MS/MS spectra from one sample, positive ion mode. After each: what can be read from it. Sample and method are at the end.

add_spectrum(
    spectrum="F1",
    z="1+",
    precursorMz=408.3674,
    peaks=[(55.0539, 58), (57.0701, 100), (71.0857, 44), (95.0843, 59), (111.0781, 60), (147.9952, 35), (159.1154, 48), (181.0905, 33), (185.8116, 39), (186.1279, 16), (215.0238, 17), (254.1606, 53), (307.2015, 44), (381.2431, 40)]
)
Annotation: Ion formula probably C22H50NO5+. A better scan would help confirm this. Retention 12.8 min.

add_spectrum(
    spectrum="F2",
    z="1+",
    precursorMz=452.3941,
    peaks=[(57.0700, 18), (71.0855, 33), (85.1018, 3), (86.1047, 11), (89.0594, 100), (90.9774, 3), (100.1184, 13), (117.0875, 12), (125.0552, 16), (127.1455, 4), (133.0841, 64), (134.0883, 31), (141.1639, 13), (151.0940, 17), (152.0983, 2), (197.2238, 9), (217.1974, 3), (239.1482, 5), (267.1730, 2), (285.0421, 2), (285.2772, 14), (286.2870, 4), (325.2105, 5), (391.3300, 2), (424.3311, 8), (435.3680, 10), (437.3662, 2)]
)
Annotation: Ion formula probably C24H54NO6+. A better scan would help confirm this. Much of the strong signal is not assigned to this ion. Retention 12.8 min.

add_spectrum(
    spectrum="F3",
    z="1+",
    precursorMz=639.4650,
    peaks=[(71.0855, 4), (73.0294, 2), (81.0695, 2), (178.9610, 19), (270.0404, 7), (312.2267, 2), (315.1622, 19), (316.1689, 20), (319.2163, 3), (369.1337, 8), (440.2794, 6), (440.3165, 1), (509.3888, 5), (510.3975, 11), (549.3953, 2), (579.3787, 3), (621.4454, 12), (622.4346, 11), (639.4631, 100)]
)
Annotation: Low-mass fragments fit 81.0695 C6H9+, 71.0855 C5H11+. Retention 12.9 min.

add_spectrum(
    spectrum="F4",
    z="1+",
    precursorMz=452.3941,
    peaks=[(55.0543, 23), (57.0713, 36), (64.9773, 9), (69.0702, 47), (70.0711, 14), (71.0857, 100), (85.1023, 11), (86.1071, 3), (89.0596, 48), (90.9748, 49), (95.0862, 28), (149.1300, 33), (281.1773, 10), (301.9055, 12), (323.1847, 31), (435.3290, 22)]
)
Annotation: [M+NH4]+ of C24H50O6; a weak lead is CCCCCCCCCCCCCCOCCOCCOCCOCCOCCO or something close to it. Likely class: Organooxygen compounds. A better scan would help confirm this. Retention 12.9 min.
Fragment ions: 55.0543 C4H7+; 69.0702 C5H9+; 71.0857 C5H11+; 95.0862 C7H11+
Structure candidates for C24H50O6 [M+NH4]+, most likely first: CCCCCCCCCCCCCCOCCOCCOCCOCCOCCO (50%); something else (50%)

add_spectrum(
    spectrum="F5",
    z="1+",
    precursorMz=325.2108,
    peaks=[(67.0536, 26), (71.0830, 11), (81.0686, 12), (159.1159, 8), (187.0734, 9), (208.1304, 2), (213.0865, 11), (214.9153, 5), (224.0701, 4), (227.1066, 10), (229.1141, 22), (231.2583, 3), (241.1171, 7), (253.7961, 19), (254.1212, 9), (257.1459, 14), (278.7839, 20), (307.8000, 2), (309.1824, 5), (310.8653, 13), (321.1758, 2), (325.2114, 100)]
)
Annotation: Low-mass fragments fit 159.1159 C12H15+, 67.0536 C5H7+. Retention 12.9 min.

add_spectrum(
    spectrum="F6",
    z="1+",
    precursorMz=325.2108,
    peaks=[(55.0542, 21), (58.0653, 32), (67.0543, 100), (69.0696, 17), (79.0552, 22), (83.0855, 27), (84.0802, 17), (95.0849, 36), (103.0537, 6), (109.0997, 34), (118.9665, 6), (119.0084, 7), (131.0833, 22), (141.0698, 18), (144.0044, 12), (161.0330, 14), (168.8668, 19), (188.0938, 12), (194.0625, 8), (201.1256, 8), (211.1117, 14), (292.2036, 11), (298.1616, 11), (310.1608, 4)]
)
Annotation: Low-mass fragments fit 103.0537 C8H7+, 95.0849 C7H11+, 84.0802 C5H10N+, 83.0855 C6H11+, 69.0696 C5H9+, 67.0543 C5H7+, 58.0653 C3H8N+, 55.0542 C4H7+. Commonly read as 84.0802 (lysine or pipecolate immonium), though other structures fit. Retention 12.9 min.

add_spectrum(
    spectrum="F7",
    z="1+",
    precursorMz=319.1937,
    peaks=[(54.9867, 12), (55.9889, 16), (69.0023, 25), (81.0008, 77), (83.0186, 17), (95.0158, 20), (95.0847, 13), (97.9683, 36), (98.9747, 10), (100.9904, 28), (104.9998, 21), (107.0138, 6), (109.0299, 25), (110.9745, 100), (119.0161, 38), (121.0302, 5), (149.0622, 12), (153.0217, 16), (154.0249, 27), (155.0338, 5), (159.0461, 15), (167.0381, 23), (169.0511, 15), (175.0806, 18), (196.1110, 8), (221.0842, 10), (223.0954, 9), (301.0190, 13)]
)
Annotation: Tentative formulas, best first: C16H31O4S+ (56% of fragment height). Low-mass fragments fit 95.0847 C7H11+. Retention 12.9 min.

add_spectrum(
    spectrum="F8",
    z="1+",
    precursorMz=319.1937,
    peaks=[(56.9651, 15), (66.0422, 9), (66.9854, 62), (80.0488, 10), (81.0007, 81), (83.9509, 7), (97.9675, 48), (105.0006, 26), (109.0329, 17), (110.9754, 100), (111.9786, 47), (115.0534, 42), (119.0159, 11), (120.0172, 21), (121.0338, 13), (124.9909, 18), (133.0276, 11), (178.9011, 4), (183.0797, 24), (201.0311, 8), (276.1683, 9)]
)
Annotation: Tentative formulas, best first: C16H31O4S+ (64% of fragment height). The first would be C16H30O4S as [M+H]+. Under C16H31O4S+: main product ions: 124.9909 C2H5O4S+, 119.0159 C4H7O2S+, 115.0534 C9H7+, 110.9754 CH3O4S+, 105.0006 C3H5O2S+, 81.0007 CH5O2S+, 66.9854 H3O2S+. Retention 12.9 min.

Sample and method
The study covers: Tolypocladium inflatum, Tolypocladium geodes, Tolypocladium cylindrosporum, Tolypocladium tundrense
Acquired on: 6545 Q-TOF LC/MS
Preparation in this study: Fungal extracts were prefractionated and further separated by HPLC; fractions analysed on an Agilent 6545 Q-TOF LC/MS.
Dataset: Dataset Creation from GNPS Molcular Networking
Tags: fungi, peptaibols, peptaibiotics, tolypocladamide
